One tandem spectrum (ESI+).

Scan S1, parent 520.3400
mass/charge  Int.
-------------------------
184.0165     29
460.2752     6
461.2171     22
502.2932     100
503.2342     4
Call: Ion formula C26H51NO7P+; adduct and structure open. This scan alone may not settle the call. Some main peaks are unassigned, so the spectrum may be mixed. Observed at 7.3 min.

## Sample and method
Sample origin: Homo sapiens
Instrument: LTQ Velos ETD
Preparation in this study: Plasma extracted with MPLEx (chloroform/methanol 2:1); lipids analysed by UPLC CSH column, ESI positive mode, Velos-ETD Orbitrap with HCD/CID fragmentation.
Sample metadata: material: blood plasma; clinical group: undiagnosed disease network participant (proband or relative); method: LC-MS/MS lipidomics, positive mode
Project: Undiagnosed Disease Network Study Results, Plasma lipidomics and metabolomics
